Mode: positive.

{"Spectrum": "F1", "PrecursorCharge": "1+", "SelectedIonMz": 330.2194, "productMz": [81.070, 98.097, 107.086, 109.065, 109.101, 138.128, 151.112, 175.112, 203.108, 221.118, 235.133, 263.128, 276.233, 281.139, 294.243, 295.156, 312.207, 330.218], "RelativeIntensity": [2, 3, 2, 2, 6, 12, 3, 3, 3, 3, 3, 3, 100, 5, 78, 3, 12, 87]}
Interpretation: Best ion formula, uncertain: C19H28N3O2+. A better scan would help confirm this. Much of the strong signal is not assigned to this ion. Elutes at 8.3 min.

{"Spectrum": "F2", "PrecursorCharge": "1+", "SelectedIonMz": 405.1905, "productMz": [107.086, 119.085, 133.101, 145.102, 157.101, 161.096, 173.096, 185.132, 211.112, 267.138, 281.154, 299.164, 327.159, 341.175, 373.163, 387.175, 387.225, 405.189], "RelativeIntensity": [10, 12, 12, 9, 9, 10, 9, 9, 10, 11, 10, 10, 10, 9, 12, 17, 13, 100], "assignment": ["C8H11+", "C9H11+", "C10H13+", "C11H13+", "C12H13+", "C11H13O+", "C12H13O+", "C14H17+", "C15H15O+", "C18H19O2+", "C19H21O2+", "C19H23O3+", "C20H23O4+ (loss of C2H6O3)", "C21H25O4+ (loss of CH2O2 + H2O)", "", "", "", "C22H29O7+ precursor"]}
Interpretation: C22H29O7+; most likely C22H28O7 as [M+H]+. No structure assigned. Estimated probability 0.77. Elutes at 8.3 min.

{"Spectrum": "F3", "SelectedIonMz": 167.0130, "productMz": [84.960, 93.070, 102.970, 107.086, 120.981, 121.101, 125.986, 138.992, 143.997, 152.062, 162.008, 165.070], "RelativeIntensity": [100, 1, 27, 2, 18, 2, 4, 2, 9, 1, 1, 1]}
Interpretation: Likely inorganic or metal-containing ion. Estimated probability 0.80. Elutes at 8.4 min.

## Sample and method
Source given for the study: environmental samples
Acquired on: Q Exactive
Material: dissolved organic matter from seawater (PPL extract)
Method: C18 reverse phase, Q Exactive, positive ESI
Extract: solid phase extraction (PPL), methanol
Study: Lab ETNP 2017 and 2018
Keywords: DOM, marine metabolomes
MassIVE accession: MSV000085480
